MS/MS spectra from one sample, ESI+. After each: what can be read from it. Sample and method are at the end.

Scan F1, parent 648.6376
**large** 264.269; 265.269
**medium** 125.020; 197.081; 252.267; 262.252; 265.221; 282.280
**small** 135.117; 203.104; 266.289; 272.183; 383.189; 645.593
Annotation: A weak lead: Cer 42:2;O2, C42H81NO3, [M+H]+. Confidence 0.59. It comes off at 11.6 min.
Assigned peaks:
m/z 282.280 C18H36NO+
m/z 264.269 C18H34N+
m/z 262.252 C18H32N+
m/z 252.267 C17H34N+

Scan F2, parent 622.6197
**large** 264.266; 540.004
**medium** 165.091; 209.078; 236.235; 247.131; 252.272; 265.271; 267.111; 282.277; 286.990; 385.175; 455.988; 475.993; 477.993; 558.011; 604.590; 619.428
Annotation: C40H80NO3+; most likely C40H79NO3 as [M+H]+. No structure assigned. This scan alone may not settle the call. Confidence 0.76. It comes off at 11.7 min.
Assigned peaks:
m/z 282.277 C18H36NO+
m/z 264.266 C18H34N+
m/z 236.235 C16H30N+
m/z 165.091 C10H13O2+

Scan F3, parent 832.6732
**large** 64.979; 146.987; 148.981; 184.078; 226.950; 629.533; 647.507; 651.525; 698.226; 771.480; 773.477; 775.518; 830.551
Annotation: Ion formula probably C47H95NO8P+. This scan alone may not settle the call. It comes off at 11.8 min.

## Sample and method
Source: Homo sapiens
MS platform: maXis
Clinical group: inflammatory bowel disease
Material: blood serum
Title: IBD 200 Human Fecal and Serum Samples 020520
Keywords: human, fecal, IBD
